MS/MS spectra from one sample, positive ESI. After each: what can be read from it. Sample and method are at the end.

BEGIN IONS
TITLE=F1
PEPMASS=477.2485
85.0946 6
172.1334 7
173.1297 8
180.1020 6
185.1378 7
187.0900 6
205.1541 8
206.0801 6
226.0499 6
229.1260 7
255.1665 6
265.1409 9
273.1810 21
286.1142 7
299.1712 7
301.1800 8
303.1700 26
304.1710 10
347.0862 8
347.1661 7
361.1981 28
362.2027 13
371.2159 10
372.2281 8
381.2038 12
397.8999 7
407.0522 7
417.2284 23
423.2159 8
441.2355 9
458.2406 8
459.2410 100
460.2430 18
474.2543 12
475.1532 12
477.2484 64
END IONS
Composition C26H37O8+; not identified further. A better scan would help confirm this. Elutes at 174 s.

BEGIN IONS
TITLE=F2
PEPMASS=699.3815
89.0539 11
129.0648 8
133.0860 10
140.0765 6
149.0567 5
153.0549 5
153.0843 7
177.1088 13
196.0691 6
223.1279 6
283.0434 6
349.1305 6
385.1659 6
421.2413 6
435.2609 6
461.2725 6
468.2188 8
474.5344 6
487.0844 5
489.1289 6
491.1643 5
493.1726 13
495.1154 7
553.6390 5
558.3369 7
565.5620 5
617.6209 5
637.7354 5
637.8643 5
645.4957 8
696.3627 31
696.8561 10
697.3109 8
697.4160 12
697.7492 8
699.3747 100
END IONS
No confident formula. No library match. Elutes at 176 s.

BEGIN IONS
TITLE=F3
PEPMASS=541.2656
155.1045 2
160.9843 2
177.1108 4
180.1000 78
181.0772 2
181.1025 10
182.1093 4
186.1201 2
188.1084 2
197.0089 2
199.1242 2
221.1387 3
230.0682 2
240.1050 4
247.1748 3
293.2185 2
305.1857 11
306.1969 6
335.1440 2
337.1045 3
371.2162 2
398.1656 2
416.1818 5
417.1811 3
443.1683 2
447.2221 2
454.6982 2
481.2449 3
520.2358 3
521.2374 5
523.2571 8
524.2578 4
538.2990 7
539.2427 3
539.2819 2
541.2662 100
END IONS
Best ion formula, uncertain: C27H41O11+. A better scan would help confirm this. Estimated probability 0.75. Elutes at 178 s.
Chance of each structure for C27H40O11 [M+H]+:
0.22 CC12CCC(OC3OC(C(=O)O)C(O)C(O)C3O)CC1CCC1C2C(=O)CC2(C)C1CCC2(O)C(=O)CO
0.04 CC12CCC(O)CC1CCC1C2C(=O)CC2(C)C1CCC2(O)C(=O)COC1OC(C(=O)O)C(O)C(O)C1O
0.74 none of these
Annotated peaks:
177.1108 C8H17O4+
523.2571 C27H39O10+ (H2O lost)
541.2662 precursor

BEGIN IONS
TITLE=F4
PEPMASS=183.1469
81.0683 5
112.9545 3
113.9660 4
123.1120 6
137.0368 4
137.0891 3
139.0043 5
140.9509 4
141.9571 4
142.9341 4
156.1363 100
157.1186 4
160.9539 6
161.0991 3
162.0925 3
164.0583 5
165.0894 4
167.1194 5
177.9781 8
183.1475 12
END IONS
Likely formula C10H18N2O ([M+H]+, ion C10H19N2O+). A better scan would help confirm this. Estimated probability 0.84. Elutes at 179 s.
Annotated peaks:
81.0683 C6H9+ (C4H10N2O lost)
156.1363 C9H18NO+ (HCN lost)
183.1475 precursor

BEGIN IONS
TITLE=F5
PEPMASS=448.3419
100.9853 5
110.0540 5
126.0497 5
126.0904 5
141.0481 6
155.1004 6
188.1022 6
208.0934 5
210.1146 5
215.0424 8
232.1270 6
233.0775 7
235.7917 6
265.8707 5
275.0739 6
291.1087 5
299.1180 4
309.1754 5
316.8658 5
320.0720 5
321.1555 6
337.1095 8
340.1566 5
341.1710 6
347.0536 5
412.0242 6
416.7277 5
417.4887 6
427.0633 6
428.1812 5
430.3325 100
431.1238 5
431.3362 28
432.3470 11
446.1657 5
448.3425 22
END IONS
Best ion formula, uncertain: C27H46NO4+. Estimated probability 0.62. Elutes at 183 s.
Annotated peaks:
100.9853 C3HO4+
126.0904 C7H12NO+
233.0775 C13H13O4+
430.3325 C27H44NO3+ (H2O lost)
448.3425 precursor

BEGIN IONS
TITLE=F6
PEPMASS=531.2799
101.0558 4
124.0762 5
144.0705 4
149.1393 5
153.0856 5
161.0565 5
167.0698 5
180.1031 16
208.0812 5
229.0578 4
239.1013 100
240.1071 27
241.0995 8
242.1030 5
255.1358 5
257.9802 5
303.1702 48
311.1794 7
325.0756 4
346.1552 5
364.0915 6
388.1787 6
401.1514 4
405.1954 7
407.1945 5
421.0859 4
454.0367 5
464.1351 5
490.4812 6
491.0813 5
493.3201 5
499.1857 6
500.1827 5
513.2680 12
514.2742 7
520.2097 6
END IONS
Precursor loses H2O to 513.2680. By mass alone: 149.1393 C5H17N4O+. Ranked ion formulas (unconfirmed): C27H39N4O7+ 0.09. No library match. Elutes at 183 s.

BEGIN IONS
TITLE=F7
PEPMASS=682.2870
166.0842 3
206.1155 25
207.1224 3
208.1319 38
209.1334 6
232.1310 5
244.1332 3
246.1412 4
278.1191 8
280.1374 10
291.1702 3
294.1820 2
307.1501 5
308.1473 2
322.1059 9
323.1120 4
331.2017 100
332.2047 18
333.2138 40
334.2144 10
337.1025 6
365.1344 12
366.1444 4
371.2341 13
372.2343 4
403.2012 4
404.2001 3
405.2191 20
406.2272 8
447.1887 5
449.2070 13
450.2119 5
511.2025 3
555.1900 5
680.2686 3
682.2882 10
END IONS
Ranked ion formulas (unconfirmed): C36H44NO12+ 0.11. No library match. Elutes at 186 s.

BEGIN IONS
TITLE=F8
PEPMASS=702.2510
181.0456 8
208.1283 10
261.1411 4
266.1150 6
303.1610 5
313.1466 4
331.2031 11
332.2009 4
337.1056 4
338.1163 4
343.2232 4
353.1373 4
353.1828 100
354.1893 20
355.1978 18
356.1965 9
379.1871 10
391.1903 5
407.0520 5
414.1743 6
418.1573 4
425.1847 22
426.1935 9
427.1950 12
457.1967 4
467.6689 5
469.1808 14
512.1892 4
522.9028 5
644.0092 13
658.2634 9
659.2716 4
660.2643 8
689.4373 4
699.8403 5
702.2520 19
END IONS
Best ion formula, uncertain: C35H41O15+. The selected precursor is its M+1 isotope peak. Estimated probability 0.59. Elutes at 188 s.

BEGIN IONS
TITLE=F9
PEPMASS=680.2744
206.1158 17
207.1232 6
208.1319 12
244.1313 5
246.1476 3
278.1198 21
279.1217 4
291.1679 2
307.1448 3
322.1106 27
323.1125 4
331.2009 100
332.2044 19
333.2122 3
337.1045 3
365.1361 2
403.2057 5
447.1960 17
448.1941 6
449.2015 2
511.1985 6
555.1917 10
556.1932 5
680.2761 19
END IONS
Ranked ion formulas (unconfirmed): C29H46NO17+ 0.14. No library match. Elutes at 189 s.

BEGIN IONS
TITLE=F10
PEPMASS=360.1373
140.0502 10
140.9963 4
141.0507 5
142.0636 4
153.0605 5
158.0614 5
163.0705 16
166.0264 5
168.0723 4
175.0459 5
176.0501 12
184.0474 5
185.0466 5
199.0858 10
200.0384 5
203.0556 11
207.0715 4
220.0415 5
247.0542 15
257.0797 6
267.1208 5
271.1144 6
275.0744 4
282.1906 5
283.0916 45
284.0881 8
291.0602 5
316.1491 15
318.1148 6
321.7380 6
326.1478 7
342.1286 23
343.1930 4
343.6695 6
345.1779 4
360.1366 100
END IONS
Precursor loses H2S to 326.1478. Ranked ion formulas (unconfirmed): C14H22N3O8+ 0.21. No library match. Elutes at 189 s.

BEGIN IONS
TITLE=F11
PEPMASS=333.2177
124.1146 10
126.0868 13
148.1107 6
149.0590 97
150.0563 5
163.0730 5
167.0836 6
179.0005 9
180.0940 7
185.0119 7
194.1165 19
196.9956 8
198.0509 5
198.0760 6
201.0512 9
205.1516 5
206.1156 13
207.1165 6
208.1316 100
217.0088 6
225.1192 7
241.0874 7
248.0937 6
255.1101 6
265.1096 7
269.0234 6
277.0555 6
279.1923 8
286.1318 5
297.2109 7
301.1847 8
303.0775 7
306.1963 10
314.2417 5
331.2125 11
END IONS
Best ion formula, uncertain: C19H29N2O3+. Estimated probability 0.53. Elutes at 190 s.
Annotated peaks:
148.1107 C10H14N+ (C9H15NO3 lost)
149.0590 C9H9O2+ (C10H20N2O lost)
163.0730 C10H11O2+ (C9H18N2O lost)
167.0836 C13H11+ (C6H18N2O3 lost)
194.1165 C11H16NO2+ (C8H13NO lost)
205.1516 C9H21N2O3+ (C10H8 lost)
206.1156 C12H16NO2+ (C7H13NO lost)
208.1316 C12H18NO2+ (C7H11NO lost)
279.1923 C17H27O3+ (C2H2N2 lost)

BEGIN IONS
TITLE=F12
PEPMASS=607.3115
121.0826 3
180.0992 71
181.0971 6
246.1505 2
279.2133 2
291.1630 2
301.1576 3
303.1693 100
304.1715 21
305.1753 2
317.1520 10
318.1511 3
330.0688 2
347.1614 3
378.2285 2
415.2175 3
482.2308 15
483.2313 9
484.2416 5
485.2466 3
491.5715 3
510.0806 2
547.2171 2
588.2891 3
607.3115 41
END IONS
Likely formula C33H42N4O7 ([M+H]+, ion C33H43N4O7+). Likely class: Tetrapyrroles and derivatives. Estimated probability 0.84. Elutes at 191 s.
Annotated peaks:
181.0971 C9H13N2O2+
303.1693 C17H23N2O3+
317.1520 C22H21O2+
483.2313 C28H35O7+ (C5H8N4 lost)
607.3115 precursor

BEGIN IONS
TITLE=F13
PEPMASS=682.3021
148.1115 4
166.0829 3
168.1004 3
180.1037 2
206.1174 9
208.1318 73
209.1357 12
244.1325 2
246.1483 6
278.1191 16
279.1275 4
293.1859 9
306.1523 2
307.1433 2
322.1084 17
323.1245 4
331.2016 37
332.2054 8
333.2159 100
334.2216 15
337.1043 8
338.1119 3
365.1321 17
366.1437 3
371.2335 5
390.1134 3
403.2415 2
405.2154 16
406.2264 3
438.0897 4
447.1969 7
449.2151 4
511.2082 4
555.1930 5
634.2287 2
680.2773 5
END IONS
Ranked ion formulas (unconfirmed): C40H44NO9+ 0.12. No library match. Elutes at 191 s.

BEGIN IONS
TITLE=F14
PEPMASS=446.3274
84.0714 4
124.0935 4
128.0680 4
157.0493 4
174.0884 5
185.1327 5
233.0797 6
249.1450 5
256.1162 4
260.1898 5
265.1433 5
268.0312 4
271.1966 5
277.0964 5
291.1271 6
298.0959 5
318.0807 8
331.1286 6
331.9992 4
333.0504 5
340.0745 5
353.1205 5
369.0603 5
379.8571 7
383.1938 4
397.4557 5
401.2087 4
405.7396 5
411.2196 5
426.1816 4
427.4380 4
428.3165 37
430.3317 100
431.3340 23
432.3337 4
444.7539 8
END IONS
Best ion formula, uncertain: C27H44NO4+. Elutes at 192 s.

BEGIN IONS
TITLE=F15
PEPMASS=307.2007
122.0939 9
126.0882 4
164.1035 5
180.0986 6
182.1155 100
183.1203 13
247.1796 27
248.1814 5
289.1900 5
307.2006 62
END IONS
Likely formula C17H26N2O3 ([M+H]+, ion C17H27N2O3+). Estimated probability 0.81. Elutes at 193 s.
Annotated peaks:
182.1155 C10H16NO2+ (C7H11NO lost)
247.1796 C15H23N2O+ (C2H4O2 lost)
289.1900 C17H25N2O2+ (H2O lost)
307.2006 precursor

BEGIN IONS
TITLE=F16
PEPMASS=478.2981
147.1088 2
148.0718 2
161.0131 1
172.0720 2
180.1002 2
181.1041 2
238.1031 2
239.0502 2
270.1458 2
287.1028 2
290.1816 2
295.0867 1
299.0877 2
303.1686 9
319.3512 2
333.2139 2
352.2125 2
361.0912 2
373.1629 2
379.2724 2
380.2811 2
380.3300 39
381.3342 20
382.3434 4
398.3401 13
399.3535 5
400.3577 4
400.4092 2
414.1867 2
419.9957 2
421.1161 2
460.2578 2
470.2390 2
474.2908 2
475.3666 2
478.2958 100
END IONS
Precursor loses SO3 to 398.3401. Ranked ion formulas (unconfirmed): C27H44NO4S+ 0.26. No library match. Elutes at 194 s.

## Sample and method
Species: Homo sapiens
Instrument: maXis
Run details: clinical group: healthy; material: feces
Title: DrugMetabolism
Tags: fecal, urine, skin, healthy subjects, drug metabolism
